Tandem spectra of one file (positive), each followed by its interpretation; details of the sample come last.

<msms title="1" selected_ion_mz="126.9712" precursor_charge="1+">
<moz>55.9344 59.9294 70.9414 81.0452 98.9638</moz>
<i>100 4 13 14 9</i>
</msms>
Likely inorganic or metal-containing ion. tR 0.1 min.

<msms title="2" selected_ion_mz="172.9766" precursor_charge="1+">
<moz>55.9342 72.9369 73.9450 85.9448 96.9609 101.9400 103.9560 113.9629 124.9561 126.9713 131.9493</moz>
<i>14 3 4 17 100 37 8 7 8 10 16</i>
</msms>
Likely inorganic or metal-containing ion. tR 0.2 min.

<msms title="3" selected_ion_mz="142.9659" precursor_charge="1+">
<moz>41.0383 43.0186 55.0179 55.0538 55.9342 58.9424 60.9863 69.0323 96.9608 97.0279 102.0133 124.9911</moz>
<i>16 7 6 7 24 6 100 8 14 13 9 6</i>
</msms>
Best ion formula, uncertain: C3H5Cl2O2+. Much of the strong signal is not assigned to this ion. tR 0.3 min.

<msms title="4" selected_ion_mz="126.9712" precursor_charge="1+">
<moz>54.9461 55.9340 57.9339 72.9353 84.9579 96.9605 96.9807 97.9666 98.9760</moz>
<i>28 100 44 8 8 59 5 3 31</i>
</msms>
Likely inorganic or metal-containing ion. tR 0.4 min.

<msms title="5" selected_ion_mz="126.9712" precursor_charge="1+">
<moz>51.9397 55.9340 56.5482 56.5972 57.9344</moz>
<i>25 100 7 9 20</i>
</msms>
Likely inorganic or metal-containing ion. tR 0.4 min.

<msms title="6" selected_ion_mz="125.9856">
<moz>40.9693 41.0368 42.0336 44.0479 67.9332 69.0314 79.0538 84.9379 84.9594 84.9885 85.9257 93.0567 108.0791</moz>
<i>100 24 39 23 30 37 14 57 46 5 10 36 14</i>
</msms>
Likely inorganic or metal-containing ion. This scan alone may not settle the call. tR 0.4 min.

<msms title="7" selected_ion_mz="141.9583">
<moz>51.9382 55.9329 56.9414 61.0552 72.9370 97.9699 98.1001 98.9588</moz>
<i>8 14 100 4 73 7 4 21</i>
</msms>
Likely inorganic or metal-containing ion. tR 0.5 min.

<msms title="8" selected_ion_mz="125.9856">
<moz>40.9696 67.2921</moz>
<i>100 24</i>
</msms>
Likely inorganic or metal-containing ion. This scan alone may not settle the call. tR 0.6 min.

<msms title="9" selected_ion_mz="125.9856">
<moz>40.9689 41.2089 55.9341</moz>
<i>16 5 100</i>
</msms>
Likely inorganic or metal-containing ion. This scan alone may not settle the call. tR 0.6 min.

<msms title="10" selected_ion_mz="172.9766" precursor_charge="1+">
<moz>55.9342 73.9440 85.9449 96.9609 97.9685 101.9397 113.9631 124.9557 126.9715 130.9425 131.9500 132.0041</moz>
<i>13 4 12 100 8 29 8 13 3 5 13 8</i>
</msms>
Likely inorganic or metal-containing ion. tR 0.7 min.

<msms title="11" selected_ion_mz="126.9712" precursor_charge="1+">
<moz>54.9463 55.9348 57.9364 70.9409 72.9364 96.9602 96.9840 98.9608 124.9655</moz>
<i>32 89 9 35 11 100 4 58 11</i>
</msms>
Likely inorganic or metal-containing ion. tR 0.8 min.

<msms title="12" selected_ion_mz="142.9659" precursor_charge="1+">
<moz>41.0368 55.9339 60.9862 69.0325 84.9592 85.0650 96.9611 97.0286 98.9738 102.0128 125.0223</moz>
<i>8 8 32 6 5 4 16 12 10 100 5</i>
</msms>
Best ion formula, uncertain: C3H5Cl2O2+. Much of the strong signal is not assigned to this ion. tR 0.8 min.

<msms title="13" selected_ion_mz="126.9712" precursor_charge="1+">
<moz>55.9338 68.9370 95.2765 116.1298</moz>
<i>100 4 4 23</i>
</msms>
Best ion formula, uncertain: C3H5Cl2O+. Much of the strong signal is not assigned to this ion. tR 1.2 min.

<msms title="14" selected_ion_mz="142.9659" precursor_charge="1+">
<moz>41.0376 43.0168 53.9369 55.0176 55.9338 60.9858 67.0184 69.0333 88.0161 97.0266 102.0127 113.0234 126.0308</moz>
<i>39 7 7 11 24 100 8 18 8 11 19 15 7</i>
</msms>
Best ion formula, uncertain: C3H5Cl2O2+. This scan alone may not settle the call. Much of the strong signal is not assigned to this ion. tR 1.2 min.

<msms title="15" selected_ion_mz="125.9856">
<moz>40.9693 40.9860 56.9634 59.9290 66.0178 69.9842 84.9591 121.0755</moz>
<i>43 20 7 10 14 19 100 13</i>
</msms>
Probably not a sample metabolite as such: calcium adduct ion, CaC3H4NO2+. tR 1.3 min.

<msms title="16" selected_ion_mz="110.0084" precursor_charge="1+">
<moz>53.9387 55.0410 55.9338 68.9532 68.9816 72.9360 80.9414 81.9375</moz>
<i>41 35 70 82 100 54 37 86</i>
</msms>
Likely inorganic or metal-containing ion. tR 1.4 min.

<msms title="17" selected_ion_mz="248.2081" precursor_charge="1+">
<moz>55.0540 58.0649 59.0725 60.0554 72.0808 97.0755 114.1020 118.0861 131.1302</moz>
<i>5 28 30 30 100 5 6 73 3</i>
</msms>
Formula candidates: C10H26N5O2+ (94% of fragment height). The first would be C10H25N5O2 as [M+H]+. If C10H26N5O2+: main product ions: 118.0861 C5H12NO2+, 114.1020 C5H12N3+, 97.0755 C5H9N2+, 72.0808 C4H10N+, 58.0649 C3H8N+, 55.0540 C4H7+. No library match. tR 1.4 min.

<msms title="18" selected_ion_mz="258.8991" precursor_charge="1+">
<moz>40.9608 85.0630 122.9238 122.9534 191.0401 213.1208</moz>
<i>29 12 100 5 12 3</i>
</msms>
Likely inorganic or metal-containing ion. tR 1.5 min.

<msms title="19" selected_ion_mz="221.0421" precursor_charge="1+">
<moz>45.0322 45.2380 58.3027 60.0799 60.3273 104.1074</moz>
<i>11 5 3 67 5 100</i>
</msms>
Ion formula C6H14KO6+; adduct and structure open. This ion alone may not settle the call. Much of the strong signal is not assigned to this ion. tR 1.5 min.

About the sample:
Species: Aspergillus section Flavi
MS platform: Agilent Quadrupole Time-of-Flight LC/MS
Study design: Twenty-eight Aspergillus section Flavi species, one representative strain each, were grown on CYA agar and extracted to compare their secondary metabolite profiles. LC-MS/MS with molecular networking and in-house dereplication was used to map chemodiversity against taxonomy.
Material: agar culture plugs
Extract: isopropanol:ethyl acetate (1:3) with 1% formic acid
Time: 7 days
Medium: Czapek yeast agar (CYA)
Title: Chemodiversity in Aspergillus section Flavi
